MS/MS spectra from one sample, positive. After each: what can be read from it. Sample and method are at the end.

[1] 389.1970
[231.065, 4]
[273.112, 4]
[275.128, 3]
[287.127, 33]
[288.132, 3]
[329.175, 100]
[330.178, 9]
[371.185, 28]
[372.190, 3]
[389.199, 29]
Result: Fragments: 371.185 C22H27O5+, 329.175 C20H25O4+, 287.127 C17H19O4+. [M+H]+ of C22H28O6; a weak lead is CCCC(CC(=O)O)c1c(O)c2c(c3c1OC(C)(C)C=C3)OC(C)C(C)C2=O or something close to it. Likely class: Benzopyrans. It comes off at 787 s.
Ranked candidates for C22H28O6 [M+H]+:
  CCCC(CC(=O)O)c1c2c(c(O)c3c1OC(C)C(C)C3=O)C=CC(C)(C)O2, p=0.27
  CCCC(CC(=O)O)c1c(O)c2c(c3c1OC(C)(C)C=C3)OC(C)C(C)C2=O, p=0.17
  CCCC(CC(=O)O)C1=CC(C)(C)Oc2cc(O)c3c(c21)OC(C)C(C)C3=O, p=0.03
  other, p=0.53

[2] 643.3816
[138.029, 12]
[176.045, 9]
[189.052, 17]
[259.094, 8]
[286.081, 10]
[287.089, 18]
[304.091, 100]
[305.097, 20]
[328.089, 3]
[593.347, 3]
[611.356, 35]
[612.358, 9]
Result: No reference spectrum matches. Formula candidates: C35H56NaO9+ (score 0.40, explains 94%). Mass differences fit CH4O to 611.356. It comes off at 789 s.

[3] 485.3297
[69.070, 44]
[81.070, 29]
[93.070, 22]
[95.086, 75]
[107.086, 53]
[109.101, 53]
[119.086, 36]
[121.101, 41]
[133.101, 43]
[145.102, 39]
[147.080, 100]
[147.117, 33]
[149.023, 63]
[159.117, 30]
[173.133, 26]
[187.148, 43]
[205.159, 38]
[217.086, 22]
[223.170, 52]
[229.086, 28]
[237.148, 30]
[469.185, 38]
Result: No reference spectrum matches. Formula candidates: C27H49O5S+ (score 0.32, explains 95%). By mass alone: 109.101 C8H13+, 107.086 C8H11+, 95.086 C7H11+. It comes off at 799 s.

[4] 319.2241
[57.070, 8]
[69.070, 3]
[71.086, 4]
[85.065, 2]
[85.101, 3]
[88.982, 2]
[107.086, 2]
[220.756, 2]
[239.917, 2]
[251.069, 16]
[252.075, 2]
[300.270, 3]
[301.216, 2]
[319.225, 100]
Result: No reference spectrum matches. No confident formula. By mass alone: 85.101 C6H13+, 71.086 C5H11+, 57.070 C4H9+. It comes off at 802 s.

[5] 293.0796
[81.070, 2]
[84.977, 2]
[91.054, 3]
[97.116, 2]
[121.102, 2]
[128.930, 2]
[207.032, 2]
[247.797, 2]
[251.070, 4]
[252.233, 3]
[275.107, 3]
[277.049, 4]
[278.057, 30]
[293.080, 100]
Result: Main product ions: 277.049 C17H9O4+, 251.070 C16H11O3+, 91.054 C7H7+. [M+H]+ of C18H12O4; a weak lead is karanjin, COc1c(-c2ccccc2)oc2c(ccc3occc32)c1=O or something close to it. Likely class: Flavonoids. It comes off at 803 s.
Ranked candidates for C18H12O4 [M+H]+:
  karanjin, COc1c(-c2ccccc2)oc2c(ccc3occc32)c1=O, p=0.34
  other, p=0.66

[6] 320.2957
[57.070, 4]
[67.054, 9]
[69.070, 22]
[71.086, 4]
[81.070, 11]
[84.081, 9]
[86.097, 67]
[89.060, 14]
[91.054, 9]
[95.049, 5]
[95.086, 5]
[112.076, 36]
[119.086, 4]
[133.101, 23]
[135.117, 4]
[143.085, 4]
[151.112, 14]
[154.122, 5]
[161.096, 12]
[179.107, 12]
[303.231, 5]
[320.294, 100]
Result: Main product ions: 133.101 C10H13+, 112.076 C6H10NO+, 86.097 C5H12N+, 69.070 C5H9+. A weak lead: FA 16:2 amide of piperidine, C21H37NO, [M+H]+. It comes off at 811 s.

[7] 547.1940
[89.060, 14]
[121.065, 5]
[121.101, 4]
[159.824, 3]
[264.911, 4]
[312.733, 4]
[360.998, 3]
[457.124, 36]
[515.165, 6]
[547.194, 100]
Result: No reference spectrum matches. No confident formula. By mass alone: 121.101 C9H13+, 121.065 C8H9O+, 89.060 C4H9O2+. It comes off at 812 s.

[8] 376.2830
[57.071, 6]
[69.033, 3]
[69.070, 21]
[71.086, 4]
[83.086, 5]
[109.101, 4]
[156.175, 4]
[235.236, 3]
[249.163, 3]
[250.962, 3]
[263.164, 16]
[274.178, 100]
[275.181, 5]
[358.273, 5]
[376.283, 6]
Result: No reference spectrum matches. No confident formula. By mass alone: 83.086 C6H11+, 69.070 C5H9+, 57.071 C4H9+. It comes off at 813 s.

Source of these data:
Instrument: Q-Exactive plus
Dose: concentration level 1
Method: MS1 resolution 17K, TOP8
Material: NIH standard mixture
Run type: standard
Title: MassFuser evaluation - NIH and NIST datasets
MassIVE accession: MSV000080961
